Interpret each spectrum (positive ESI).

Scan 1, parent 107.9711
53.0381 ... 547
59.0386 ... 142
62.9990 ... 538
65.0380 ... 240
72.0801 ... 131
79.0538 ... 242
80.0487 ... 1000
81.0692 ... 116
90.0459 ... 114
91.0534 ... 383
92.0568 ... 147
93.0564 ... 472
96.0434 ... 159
No annotation. Elutes at 876 s.

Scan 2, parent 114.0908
51.9396 ... 84
54.0334 ... 39 <C3H4N+>
55.0174 ... 56 <C3H3O+>
55.0538 ... 66 <C4H7+>
56.0491 ... 87 <C3H6N+>
58.0284 ... 27 <C2H4NO+>
58.0648 ... 29 <C3H8N+>
68.0489 ... 233 <C4H6N+>
69.0329 ... 33 <C4H5O+>
69.0693 ... 50 <C5H9+>
70.0645 ... 189 <C4H8N+>
71.0485 ... 92 <C4H7O+>
72.0437 ... 54 <C3H6NO+>
72.0803 ... 26 <C4H10N+>
79.0536 ... 36 <C6H7+>
82.0280 ... 78
84.0800 ... 182 <C5H10N+>
86.0593 ... 57 <C4H8NO+>
86.0705 ... 101
96.0432 ... 24
96.0800 ... 61 <C6H10N+>
114.0904 ... 1000 <precursor>
C6H12NO+; most likely C6H11NO as [M+H]+. No structure assigned. Elutes at 876 s.
Structure candidates for C6H11NO [M+H]+, most likely first: Caprolactam, OC1=NCCCCC1: 0.16; 2-imino-4-methylpentanal, CC(C)CC(=N)C=O: 0.05; 2-iminohexanal, CCCCC(=N)C=O: 0.05; other: 0.74

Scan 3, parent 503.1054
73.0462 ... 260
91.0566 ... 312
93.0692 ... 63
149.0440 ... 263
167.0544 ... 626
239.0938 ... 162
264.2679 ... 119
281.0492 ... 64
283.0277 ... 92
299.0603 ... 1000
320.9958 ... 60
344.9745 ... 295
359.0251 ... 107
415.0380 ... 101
Likely siloxane background ion. Elutes at 876 s.

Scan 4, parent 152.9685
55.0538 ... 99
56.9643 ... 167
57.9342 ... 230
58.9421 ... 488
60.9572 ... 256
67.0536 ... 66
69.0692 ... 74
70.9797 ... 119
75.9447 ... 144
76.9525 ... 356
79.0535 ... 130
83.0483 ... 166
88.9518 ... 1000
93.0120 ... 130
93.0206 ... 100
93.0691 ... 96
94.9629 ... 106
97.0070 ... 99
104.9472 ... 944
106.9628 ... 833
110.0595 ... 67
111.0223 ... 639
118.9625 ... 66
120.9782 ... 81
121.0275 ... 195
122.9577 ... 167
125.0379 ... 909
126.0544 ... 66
Neutral losses: CH2O to 122.9577, CH2O2 to 106.9628, CH2O2 + H2O to 88.9518. Elutes at 877 s.

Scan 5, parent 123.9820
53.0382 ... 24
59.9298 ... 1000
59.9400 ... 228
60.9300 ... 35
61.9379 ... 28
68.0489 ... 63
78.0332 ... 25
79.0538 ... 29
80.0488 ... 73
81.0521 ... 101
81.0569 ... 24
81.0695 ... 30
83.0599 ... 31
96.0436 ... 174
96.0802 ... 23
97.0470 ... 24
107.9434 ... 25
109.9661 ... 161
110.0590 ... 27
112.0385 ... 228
Unknown. Elutes at 877 s.

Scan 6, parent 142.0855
55.0537 ... 191 <C4H7+>
56.0491 ... 129 <C3H6N+>
56.9719 ... 47
58.0645 ... 85 <C3H8N+>
68.0491 ... 110 <C4H6N+>
69.0694 ... 50 <C5H9+>
70.0645 ... 356 <C4H8N+>
72.0437 ... 53 <C3H6NO+>
82.0646 ... 95 <C5H8N+>
84.0800 ... 747 <C5H10N+>
86.0595 ... 86 <C4H8NO+>
96.0436 ... 50 <C5H6NO+>
96.0800 ... 281 <C6H10N+>
100.0753 ... 51 <C5H10NO+>
108.9377 ... 49
113.0182 ... 116
114.0904 ... 1000 <C6H12NO+>
115.0406 ... 50
115.0531 ... 70
127.0332 ... 58
142.0854 ... 417 <precursor>
C7H12NO2+; most likely C7H11NO2 as [M+H]+. No structure assigned. Elutes at 877 s.
Structure candidates for C7H11NO2 [M+H]+, most likely first: 3,5,6,7,8,8a-hexahydro-[1,3]oxazolo[3,4-a]pyridin-1-one, O=C1OCN2CCCCC12: 0.19; 4-prop-2-enylmorpholin-3-one, C=CCN1CCOCC1=O: 0.12; 6,7,8,8a-tetrahydro-1H-pyrrolo[2,1-c][1,4]oxazin-4-one, O=C1COCC2CCCN12: 0.09; other: 0.60

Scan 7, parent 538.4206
60.0804 ... 50 <C3H10N+>
86.0958 ... 119 <C5H12N+>
104.1063 ... 1000 <C5H14NO+>
124.9990 ... 61 <C2H6O4P+>
184.0724 ... 192 <C5H15NO4P+>
538.4209 ... 146 <precursor>
C28H61NO6P+; most likely C28H60NO6P as [M+H]+. No structure assigned. Likely class: Glycerophospholipids. Elutes at 877 s.

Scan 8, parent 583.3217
57.0694 ... 32
71.0848 ... 35
85.1006 ... 22
95.0846 ... 32
97.1003 ... 22
98.9832 ... 60 <H4O4P+>
109.0275 ... 22
155.0092 ... 234 <C3H8O5P+>
227.1169 ... 24
269.1271 ... 40
271.1074 ... 28
279.1105 ... 32
285.1215 ... 22
297.1220 ... 1000 <C15H22O4P+>
298.1252 ... 36
299.1374 ... 109 <C15H24O4P+>
341.3035 ... 117 <C21H41O3+>
465.2263 ... 23
Likely the lipid LPI 18:0 (C27H53O12P, [M+H-H2O]+). This scan alone may not settle the call. Elutes at 878 s.

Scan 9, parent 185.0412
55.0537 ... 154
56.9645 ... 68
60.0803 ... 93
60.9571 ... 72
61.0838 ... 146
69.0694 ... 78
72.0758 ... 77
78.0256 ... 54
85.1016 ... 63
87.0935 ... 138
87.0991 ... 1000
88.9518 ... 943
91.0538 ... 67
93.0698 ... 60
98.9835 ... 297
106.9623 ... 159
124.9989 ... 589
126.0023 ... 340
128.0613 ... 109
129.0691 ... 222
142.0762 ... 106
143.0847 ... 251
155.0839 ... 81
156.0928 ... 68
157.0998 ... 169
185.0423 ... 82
Best ion formula, uncertain: C6H10NaO5+. The call may need more than this one scan. Some main peaks are unassigned, so the spectrum may be mixed. Elutes at 878 s.

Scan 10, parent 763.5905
60.0803 ... 38
86.0956 ... 134 <C5H12N+>
87.0990 ... 41
124.9989 ... 80 <C2H6O4P+>
127.0030 ... 21
184.0724 ... 1000 <C5H15NO4P+>
185.0756 ... 370
186.0768 ... 260
187.0798 ... 35
Best ion formula, uncertain: C41H84N2O8P+. Elutes at 880 s.

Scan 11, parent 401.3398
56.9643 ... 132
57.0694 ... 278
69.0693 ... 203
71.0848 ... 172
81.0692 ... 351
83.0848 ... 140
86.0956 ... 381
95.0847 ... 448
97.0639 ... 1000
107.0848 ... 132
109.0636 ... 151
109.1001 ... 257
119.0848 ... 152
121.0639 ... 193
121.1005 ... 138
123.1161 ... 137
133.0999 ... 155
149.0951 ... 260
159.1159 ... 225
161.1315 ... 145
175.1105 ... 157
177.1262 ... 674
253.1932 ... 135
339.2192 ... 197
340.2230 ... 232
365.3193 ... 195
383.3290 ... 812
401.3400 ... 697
Neutral losses: H2O to 383.3290. By mass alone: 161.1315 C12H17+, 159.1159 C12H15+, 149.0951 C10H13O+, 133.0999 C10H13+, 123.1161 C9H15+, 121.1005 C9H13+, 121.0639 C8H9O+, 119.0848 C9H11+, 109.1001 C8H13+, 109.0636 C7H9O+, 107.0848 C8H11+, 97.0639 C6H9O+, 95.0847 C7H11+, 86.0956 C5H12N+, 83.0848 C6H11+, 81.0692 C6H9+, 71.0848 C5H11+, 69.0693 C5H9+, 57.0694 C4H9+. Possible markers: 86.0956 (leucine or isoleucine immonium). Elutes at 880 s.

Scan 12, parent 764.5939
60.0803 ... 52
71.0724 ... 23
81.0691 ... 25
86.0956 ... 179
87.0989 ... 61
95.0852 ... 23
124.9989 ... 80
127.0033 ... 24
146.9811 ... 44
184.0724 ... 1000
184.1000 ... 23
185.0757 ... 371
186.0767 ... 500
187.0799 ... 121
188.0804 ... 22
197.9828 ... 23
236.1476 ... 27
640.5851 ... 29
By mass alone: 86.0956 C5H12N+, 60.0803 C3H10N+. Elutes at 880 s.

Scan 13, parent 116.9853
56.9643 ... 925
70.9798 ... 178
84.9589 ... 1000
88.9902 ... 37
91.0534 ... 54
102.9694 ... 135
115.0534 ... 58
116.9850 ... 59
Likely inorganic or metal-containing ion. Elutes at 880 s.

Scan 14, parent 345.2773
55.0538 ... 146 <C4H7+>
67.0537 ... 312 <C5H7+>
69.0693 ... 178 <C5H9+>
81.0692 ... 468 <C6H9+>
83.0846 ... 115 <C6H11+>
91.0537 ... 151 <C7H7+>
93.0690 ... 239 <C7H9+>
95.0847 ... 363 <C7H11+>
105.0690 ... 183 <C8H9+>
107.0848 ... 197 <C8H11+>
109.1004 ... 253 <C8H13+>
119.0846 ... 331 <C9H11+>
121.1001 ... 272 <C9H13+>
123.1160 ... 112 <C9H15+>
131.0850 ... 233 <C10H11+>
133.1003 ... 309 <C10H13+>
135.1160 ... 199 <C10H15+>
145.1006 ... 141 <C11H13+>
147.1158 ... 328 <C11H15+>
149.1312 ... 130 <C11H17+>
159.1156 ... 124 <C12H15+>
161.1314 ... 264 <C12H17+>
175.1473 ... 245 <C13H19+>
189.1630 ... 141 <C14H21+>
203.1774 ... 96 <C15H23+>
263.2011 ... 116
313.2527 ... 96
345.2777 ... 1000 <precursor>
Tentatively the lipid FA 22:4;O methyl ester (C23H38O3, [M+H-H2O]+). Elutes at 882 s.

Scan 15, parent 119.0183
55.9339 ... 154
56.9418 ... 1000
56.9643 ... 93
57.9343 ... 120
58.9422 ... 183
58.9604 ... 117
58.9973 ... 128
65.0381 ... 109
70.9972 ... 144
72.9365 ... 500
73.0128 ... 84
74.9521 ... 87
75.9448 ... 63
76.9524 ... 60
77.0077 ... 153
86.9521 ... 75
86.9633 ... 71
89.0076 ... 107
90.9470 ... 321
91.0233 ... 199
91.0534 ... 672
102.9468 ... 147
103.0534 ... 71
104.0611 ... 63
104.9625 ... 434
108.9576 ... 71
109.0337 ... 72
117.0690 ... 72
Likely inorganic or metal-containing ion. This scan alone may not settle the call. Elutes at 882 s.

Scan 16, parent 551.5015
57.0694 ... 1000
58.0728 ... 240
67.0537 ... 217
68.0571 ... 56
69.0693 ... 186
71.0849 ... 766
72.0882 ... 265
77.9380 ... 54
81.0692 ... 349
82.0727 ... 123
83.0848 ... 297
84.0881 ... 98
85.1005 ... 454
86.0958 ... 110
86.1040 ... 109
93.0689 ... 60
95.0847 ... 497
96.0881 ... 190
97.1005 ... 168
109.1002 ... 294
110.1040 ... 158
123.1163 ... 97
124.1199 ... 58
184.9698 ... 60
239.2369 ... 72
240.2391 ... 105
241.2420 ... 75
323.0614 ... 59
By mass alone: 123.1163 C9H15+, 109.1002 C8H13+, 97.1005 C7H13+, 95.0847 C7H11+, 93.0689 C7H9+, 86.0958 C5H12N+, 85.1005 C6H13+, 83.0848 C6H11+, 81.0692 C6H9+, 71.0849 C5H11+, 69.0693 C5H9+, 67.0537 C5H7+, 57.0694 C4H9+. Elutes at 882 s.

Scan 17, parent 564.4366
60.0804 ... 50 <C3H10N+>
86.0958 ... 118 <C5H12N+>
104.1063 ... 1000 <C5H14NO+>
124.9990 ... 68 <C2H6O4P+>
184.0724 ... 192 <C5H15NO4P+>
564.4352 ... 114 <precursor>
C30H63NO6P+; most likely C30H62NO6P as [M+H]+. No structure assigned. Elutes at 883 s.

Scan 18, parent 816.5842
55.0538 ... 92 <C4H7+>
57.0331 ... 24
57.0694 ... 88 <C4H9+>
60.0803 ... 34
69.0693 ... 130 <C5H9+>
70.0727 ... 26
71.0723 ... 46
71.0849 ... 57 <C5H11+>
81.0693 ... 22
83.0848 ... 110 <C6H11+>
84.0882 ... 28
85.1005 ... 30
86.0957 ... 357 <C5H12N+>
87.0990 ... 45
89.0589 ... 21
97.1004 ... 86 <C7H13+>
98.1037 ... 23
111.1159 ... 30
124.9990 ... 75
146.9809 ... 288 <C2H5NaO4P+>
147.9844 ... 24
184.0725 ... 1000
635.5282 ... 76
759.5200 ... 75
Best ion formula, uncertain: C46H84NNaO7P+. Elutes at 883 s.

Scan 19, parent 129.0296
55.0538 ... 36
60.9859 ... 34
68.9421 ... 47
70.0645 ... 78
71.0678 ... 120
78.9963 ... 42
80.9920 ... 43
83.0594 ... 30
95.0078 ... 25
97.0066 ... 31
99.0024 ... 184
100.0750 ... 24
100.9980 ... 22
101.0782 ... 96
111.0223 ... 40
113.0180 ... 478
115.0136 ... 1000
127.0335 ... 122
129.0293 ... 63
Likely magnesium adduct ion: MgC6H5N2+. Elutes at 883 s.

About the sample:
Organism: Homo sapiens
MS platform: Orbitrap Fusion Lumos
Sample: material: plasma (NIST RM 8231 suite); group: suite 1 material A; method: C18 HSS T3, positive mode; extract: cold ethanol protein precipitation
Data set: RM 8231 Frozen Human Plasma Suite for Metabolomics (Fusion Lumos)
